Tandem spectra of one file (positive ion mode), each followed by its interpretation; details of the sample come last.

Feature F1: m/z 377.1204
m/z 123.0803|40[C8H11O+] 161.0963|37[C11H13O+] 215.1068|42[C14H15O2+] 229.1227|45[C15H17O2+] 243.1388|40 257.1556|37 303.1588|42 305.0999|54[C14H18NaO6+ (C3H4O2 lost)] 313.1826|50 317.1379|43 319.1150|86[C15H20NaO6+ (C2H2O2 lost)] 331.1549|38 359.1862|40 377.1204|999[C17H22NaO8+ (precursor)].
Annotation: Ion C17H22NaO8+, likely [M+Na]+ of C17H22O8; structure open. Estimated probability 0.76. Retention 661 s.
Possible structures for C17H22O8 [M+Na]+ (probability): Fusarenon X, CC(=O)OC1C(O)C2OC3C=C(C)C(=O)C(O)C3(CO)C1(C)C21CO1 10%; something else 90%

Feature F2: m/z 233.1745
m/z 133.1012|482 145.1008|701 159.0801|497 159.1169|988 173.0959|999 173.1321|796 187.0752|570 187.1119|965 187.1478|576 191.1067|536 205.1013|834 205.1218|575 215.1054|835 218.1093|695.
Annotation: No annotation. Retention 571 s.

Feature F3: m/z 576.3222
m/z 59.0489|102[C3H7O+] 117.0544|999[C5H9O3+] 161.0806|58[C7H13O4+] 166.1225|161[C10H16NO+].
Annotation: [M+NH4]+ of C24H46O14; best candidate, uncertain: COC(=O)COCCOCCOCCOCCOCCOCCOCCOCCOCCOCC(=O)OC. Class: Carboxylic acids and derivatives. Estimated probability 0.57. Retention 552 s.
Possible structures for C24H46O14 [M+NH4]+ (probability): COC(=O)COCCOCCOCCOCCOCCOCCOCCOCCOCCOCC(=O)OC 57%; O=C(O)CCOCCOCCOCCOCCOCCOCCOCCOCCOCCOCCC(=O)O 8%; something else 35%

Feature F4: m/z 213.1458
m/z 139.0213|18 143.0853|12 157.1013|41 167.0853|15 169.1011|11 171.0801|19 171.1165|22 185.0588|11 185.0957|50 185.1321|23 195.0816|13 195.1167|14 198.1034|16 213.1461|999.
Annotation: No confident match or formula. Retention 628 s.

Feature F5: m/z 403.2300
m/z 331.2090|999[C15H32NaO6+ (C3H4O2 lost)] 332.2124|131 403.2301|709[C18H36NaO8+ (precursor)].
Annotation: Ion C18H36NaO8+, likely [M+Na]+ of C18H36O8; structure open. Estimated probability 0.85. Retention 620 s.
Possible structures for C18H36O8 [M+Na]+ (probability): CC(O)COC(C)COC(C)COC(C)COC(C)COCCC(=O)O 30%; CCC(C)COCCOCCOCCOCCOCCOCCC(=O)O 12%; CC(O)COC(C)COC(C)COC(C)COC(C)COC(C)C(=O)O (in silico) 3%; something else 55%

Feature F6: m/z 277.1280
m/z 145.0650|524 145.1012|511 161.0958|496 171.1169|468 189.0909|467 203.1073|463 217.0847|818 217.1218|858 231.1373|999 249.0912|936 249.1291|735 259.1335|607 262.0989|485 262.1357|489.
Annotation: Composition C12H21O7+; not identified further. This scan alone may not settle the call. Retention 598 s.

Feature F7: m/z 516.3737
m/z 57.0333|336[C3H5O+] 59.0490|265[C3H7O+] 73.0285|111[C3H5O2+] 75.0438|744[C3H7O2+] 99.0804|114[C6H11O+] 115.0754|246[C6H11O2+] 117.0903|248[C6H13O2+] 133.0858|819[C6H13O3+] 191.1287|151 266.1751|331[C15H24NO3+] 416.2808|217 480.3091|119 498.2414|157 498.3199|999.
Annotation: Composition C24H54NO10+; not identified further. Estimated probability 0.95. Retention 650 s.

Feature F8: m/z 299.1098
m/z 179.0315|12[C7H8NaO4+] 211.0576|153[C8H12NaO5+ (C4H8O2 lost)] 211.1090|11 212.0588|8 225.0732|73[C9H14NaO5+ (C3H6O2 lost)] 239.1047|9 239.1435|13 253.0953|10 253.1207|12 253.1590|15 271.0783|98[C10H16NaO7+ (C2H4 lost)] 281.0898|9 281.1537|12 299.1096|999[C12H20NaO7+ (precursor)].
Annotation: [M+Na]+ of C12H20O7; best candidate, uncertain: Triethyl citrate, CCOC(=O)CC(O)(CC(=O)OCC)C(=O)OCC. This scan alone may not settle the call. Estimated probability 0.57. Retention 598 s.
Possible structures for C12H20O7 [M+Na]+ (probability): Triethyl citrate, CCOC(=O)CC(O)(CC(=O)OCC)C(=O)OCC 57%; something else 43%

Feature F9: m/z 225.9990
m/z 179.9936|999[C8H6NS2+ (CH2O2 lost)] 198.0042|64[C8H8NOS2+ (CO lost)] 207.9885|748[C9H6NOS2+ (H2O lost)] 225.9992|275[C9H8NO2S2+ (precursor)].
Annotation: [M+H]+ of C9H7NO2S2, probably 2-(1,3-benzothiazol-2-ylsulfanyl)acetic acid, O=C(O)CSc1nc2ccccc2s1. Class: Benzothiazoles. Estimated probability 0.79. Retention 638 s.
Possible structures for C9H7NO2S2 [M+H]+ (probability): 2-(1,3-benzothiazol-2-ylsulfanyl)acetic acid, O=C(O)CSc1nc2ccccc2s1 79%; something else 21%

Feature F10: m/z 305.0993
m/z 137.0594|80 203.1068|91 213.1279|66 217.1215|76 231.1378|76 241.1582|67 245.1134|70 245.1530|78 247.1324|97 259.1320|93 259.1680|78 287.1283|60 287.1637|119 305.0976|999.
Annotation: Best ion formula, uncertain: C14H18NaO6+. This scan alone may not settle the call. Retention 571 s.

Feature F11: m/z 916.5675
m/z 87.0438|253[C4H7O2+] 89.0595|999[C4H9O2+ (piece *CCOCCO)] 107.0697|55[C4H11O3+ (piece *OCCOCCO)] 117.0904|44[C6H13O2+] 131.0703|62[C6H11O3+] 133.0858|502[C6H13O3+ (piece *CCOCCOCCO)] 177.1116|64[C8H17O4+ (piece *CCOCCOCCOCCO)].
Annotation: [M+NH4]+ of C40H82O21, probably OCCOCCOCCOCCOCCOCCOCCOCCOCCOCCOCCOCCOCCOCCOCCOCCOCCOCCOCCOCCO. Class: Organooxygen compounds. Estimated probability 0.77. Retention 537 s.
Possible structures for C40H82O21 [M+NH4]+ (probability): OCCOCCOCCOCCOCCOCCOCCOCCOCCOCCOCCOCCOCCOCCOCCOCCOCCOCCOCCOCCO 77%; something else 23%

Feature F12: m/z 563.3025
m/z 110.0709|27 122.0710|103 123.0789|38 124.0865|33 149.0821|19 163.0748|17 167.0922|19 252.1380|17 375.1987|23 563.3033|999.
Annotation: Low-mass fragments fit 167.0922 C7H11N4O+, 149.0821 C7H9N4+, 124.0865 C6H10N3+, 122.0710 C6H8N3+, 110.0709 C5H8N3+. Retention 656 s.

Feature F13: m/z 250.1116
m/z 69.0695|44[C5H9+ (piece *CC=C(C)C)] 182.0491|999[C6H8N5S+ (piece *Nc1nc(SC)nc2nc[nH]c12)] 190.1220|72 194.0491|114[C7H8N5S+ (piece *CNc1nc(SC)nc2nc[nH]c12)] 250.1113|217[C11H16N5S+ (precursor)].
Annotation: [M+H]+ of C11H15N5S, probably N-(3-methylbut-2-enyl)-2-methylsulfanyl-7H-purin-6-amine, CSc1nc(NCC=C(C)C)c2[nH]cnc2n1. Class: Imidazopyrimidines. Estimated probability 0.75. Retention 657 s.
Possible structures for C11H15N5S [M+H]+ (probability): N-(3-methylbut-2-enyl)-2-methylsulfanyl-7H-purin-6-amine, CSc1nc(NCC=C(C)C)c2[nH]cnc2n1 75%; something else 25%

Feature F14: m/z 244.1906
m/z 56.0493|337[C3H6N+] 58.0652|49[C3H8N+] 59.0490|373[C3H7O+] 72.0806|57[C4H10N+] 83.0490|182[C5H7O+] 88.0756|83[C4H10NO+] 98.0599|112[C5H8NO+] 116.0705|124[C5H10NO2+] 128.1070|427[C7H14NO+] 140.1070|359[C8H14NO+] 146.1176|999[C7H16NO2+ (C6H10O lost)] 170.1179|101[C9H16NO2+ (C4H10O lost)] 229.1014|66 244.1879|424[C13H26NO3+ (precursor)].
Annotation: [M+H]+ of C13H25NO3; best candidate, uncertain: CC(C)(O)CON1C(C)(C)CC(=O)CC1(C)C. Estimated probability 0.63. Retention 584 s.
Possible structures for C13H25NO3 [M+H]+ (probability): CC(C)(O)CON1C(C)(C)CC(=O)CC1(C)C 63%; CC(C)(O)CON1CCC(=O)C(C)(C)C1(C)C 7%; something else 30%

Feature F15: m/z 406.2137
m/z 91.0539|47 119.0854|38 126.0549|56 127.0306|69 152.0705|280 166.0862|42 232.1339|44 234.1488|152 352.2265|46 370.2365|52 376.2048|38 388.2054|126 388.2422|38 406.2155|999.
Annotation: Losses from the precursor: HCl to 370.2365. Low-mass fragments fit 166.0862 C9H12NO2+, 152.0705 C8H10NO2+, 126.0549 C6H8NO2+, 119.0854 C9H11+, 91.0539 C7H7+. Retention 544 s.

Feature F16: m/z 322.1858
m/z 69.0696|140[C5H9+] 101.0594|126[C5H9O2+] 118.0857|177 130.0862|124 149.0234|83[C8H5O3+] 157.0495|999[C7H9O4+] 184.1333|151[C10H18NO2+] 186.1488|144[C10H20NO2+] 193.0498|68 203.0916|65[C9H15O5+] 254.2128|138 262.1077|68 263.9488|84 304.1577|101.
Annotation: Ion C14H28NO7+, likely [M+NH4]+ of C14H24O7; structure open. This scan alone may not settle the call. Estimated probability 0.72. Retention 618 s.
Possible structures for C14H24O7 [M+NH4]+ (probability): CCCCOC(=O)CC(O)(CC(=O)OCC)C(=O)OCC 7%; CCOC(=O)CC(O)(CC(=O)OC(C)(C)C)C(=O)OCC (in silico) 7%; triethyl 2-ethoxypropane-1,2,3-tricarboxylate, CCOC(=O)CC(CC(=O)OCC)(OCC)C(=O)OCC 3%; something else 83%

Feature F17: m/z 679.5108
m/z 100.1119|343[C6H14N+] 182.1541|113[C11H20NO+] 209.1648|999[C12H21N2O+] 210.1489|998[C12H20NO2+] 226.1913|176[C12H24N3O+] 228.1595|189[C12H22NO3+] 309.2535|152[C18H33N2O2+] 326.2800|381[C18H36N3O2+] 336.2279|397[C18H30N3O3+] 343.3067|118[C18H39N4O2+] 435.3327|198[C24H43N4O3+] 452.3592|239[C24H46N5O3+] 552.4482|114[C30H58N5O4+] 679.5103|221[C36H67N6O6+ (precursor)].
Annotation: [M+H]+ of C36H66N6O6; a weak lead is O=C1CCCCC(=O)NCCCCCCNC(=O)CCCCC(=O)NCCCCCCNC(=O)CCCCC(=O)NCCCCCCN1 or something close to it. Class: Lactams. Estimated probability 0.51. Retention 537 s.
Possible structures for C36H66N6O6 [M+H]+ (probability): O=C1CCCCC(=O)NCCCCCCNC(=O)CCCCC(=O)NCCCCCCNC(=O)CCCCC(=O)NCCCCCCN1 35%; something else 65%

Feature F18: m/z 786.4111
m/z 87.0439|318[C4H7O2+] 89.0595|190[C4H9O2+] 113.0598|124[C6H9O2+] 133.0861|106[C6H13O3+] 149.0229|153[C8H5O3+] 193.0496|999[C10H9O4+].
Annotation: Best ion formula, uncertain: C35H64NO18+. Estimated probability 0.53. Retention 663 s.

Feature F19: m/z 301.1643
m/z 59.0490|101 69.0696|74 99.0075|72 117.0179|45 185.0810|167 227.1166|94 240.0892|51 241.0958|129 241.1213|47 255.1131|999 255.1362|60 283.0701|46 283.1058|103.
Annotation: Best ion formula, uncertain: C15H25O6+. This scan alone may not settle the call. Some main peaks are unassigned, so the spectrum may be mixed. Retention 556 s.

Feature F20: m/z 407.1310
m/z 135.0803|22[C9H11O+] 173.0962|23[C12H13O+] 189.0908|24[C12H13O2+] 245.1164|23[C15H17O3+] 291.0474|273[C12H12NaO7+] 335.1101|115[C15H20NaO7+ (C3H4O2 lost)] 349.0890|160[C15H18NaO8+ (C3H6O lost)] 349.1261|553[C16H22NaO7+ (C2H2O2 lost)] 350.1268|48 388.2027|33 389.1976|32 407.1312|999[C18H24NaO9+ (precursor)].
Annotation: Best ion formula, uncertain: C18H24NaO9+. This scan alone may not settle the call. Estimated probability 0.72. Retention 623 s.

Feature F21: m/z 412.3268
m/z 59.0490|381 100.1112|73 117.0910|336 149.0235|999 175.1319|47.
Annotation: Ion C20H46NO7+, likely [M+NH4]+ of C20H42O7; structure open. Retention 600 s.

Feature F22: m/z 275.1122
m/z 57.0332|126[C3H5O+] 117.0543|145[C5H9O3+] 151.0391|77[C8H7O3+] 159.0650|999[C7H11O4+] 173.0957|86 187.1118|104 201.0895|86 201.1274|88 215.1067|126 215.1428|201 229.1210|154 229.1566|80 247.1472|162 257.1122|74.
Annotation: Best ion formula, uncertain: C12H19O7+. Estimated probability 0.57. Retention 560 s.
Possible structures for C12H18O7 [M+H]+ (probability): 2,3-diacetyloxypropyl 4-oxopentanoate, CC(=O)CCC(=O)OCC(COC(C)=O)OC(C)=O 9%; CC(=O)CCC(=O)OC(COC(C)=O)COC(C)=O (in silico) 8%; something else 83%

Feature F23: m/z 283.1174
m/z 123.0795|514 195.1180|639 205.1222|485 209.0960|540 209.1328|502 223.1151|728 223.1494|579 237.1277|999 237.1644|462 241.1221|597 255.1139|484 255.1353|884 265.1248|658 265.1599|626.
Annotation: Best ion formula, uncertain: C14H19O6+. This scan alone may not settle the call. Retention 575 s.

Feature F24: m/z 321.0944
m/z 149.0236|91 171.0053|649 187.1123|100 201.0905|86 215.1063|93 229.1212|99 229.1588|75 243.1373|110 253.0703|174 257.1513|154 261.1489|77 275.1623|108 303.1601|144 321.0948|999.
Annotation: Unassigned. Retention 591 s.

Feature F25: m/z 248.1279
m/z 83.0853|163[C6H11+ (piece *C1CCCCC1)] 100.1118|107[C6H14N+ (piece *NC1CCCCC1)] 148.0392|999[C8H6NO2+] 149.0232|784[C8H5O3+ (piece *C(=O)c1ccccc1C(=O)O)] 230.1174|144[C14H16NO2+ (H2O lost)].
Annotation: [M+H]+ of C14H17NO3, probably 2-(cyclohexylcarbamoyl)benzoic acid, O=C(O)c1ccccc1C(=O)NC1CCCCC1. Class: Benzene and substituted derivatives. Estimated probability 0.76. Retention 542 s.
Possible structures for C14H17NO3 [M+H]+ (probability): 2-(cyclohexylcarbamoyl)benzoic acid, O=C(O)c1ccccc1C(=O)NC1CCCCC1 76%; something else 24%

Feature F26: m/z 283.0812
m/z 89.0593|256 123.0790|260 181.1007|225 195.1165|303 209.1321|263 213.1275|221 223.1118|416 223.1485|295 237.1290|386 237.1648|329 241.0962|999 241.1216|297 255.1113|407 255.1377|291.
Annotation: Composition C13H15O7+; not identified further. This scan alone may not settle the call. Retention 536 s.

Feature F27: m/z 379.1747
m/z 149.0232|448[C8H5O3+] 193.0495|999[C10H9O4+] 237.0750|78[C12H13O5+] 245.1308|139 255.1388|51 257.1302|118 259.1337|59 273.1490|61[C17H21O3+] 281.1027|150 297.1488|69[C19H21O3+ (CH6O4 lost)] 301.1458|58 315.1597|54[C19H23O4+ (CH2O2 + H2O lost)] 361.1736|100 379.1709|237[C20H27O7+ (precursor)].
Annotation: Ion C20H27O7+, likely [M+H]+ of C20H26O7; structure open. Estimated probability 0.73. Retention 561 s.

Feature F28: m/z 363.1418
m/z 149.0233|68[C8H5O3+] 151.0753|69[C9H11O2+] 171.1133|119 215.1064|70[C14H15O2+] 243.1369|73[C16H19O2+] 245.1163|70[C15H17O3+] 257.1535|101 261.1484|68[C16H21O3+] 285.1472|73 299.1643|122 303.1589|345 317.1721|73 345.1692|233 363.1415|999[C17H24NaO7+ (precursor)].
Annotation: Ion C17H24NaO7+, likely [M+Na]+ of C17H24O7; structure open. Class: Benzene and substituted derivatives. This ion alone may not settle the call. Estimated probability 0.89. Retention 644 s.

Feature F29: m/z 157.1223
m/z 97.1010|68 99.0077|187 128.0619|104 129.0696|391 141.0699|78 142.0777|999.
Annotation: Ion C9H17O2+, likely [M+H]+ of C9H16O2; structure open. Retention 570 s.

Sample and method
Source given for the study: environmental samples
Mass spectrometer: Q Exactive
Preparation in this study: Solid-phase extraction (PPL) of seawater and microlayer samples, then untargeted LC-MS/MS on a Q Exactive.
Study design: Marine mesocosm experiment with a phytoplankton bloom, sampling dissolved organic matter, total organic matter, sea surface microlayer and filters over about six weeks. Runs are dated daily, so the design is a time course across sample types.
Extract: solid-phase extraction (PPL)
Setting: seaspray mesocosm
Material: dissolved organic matter
Data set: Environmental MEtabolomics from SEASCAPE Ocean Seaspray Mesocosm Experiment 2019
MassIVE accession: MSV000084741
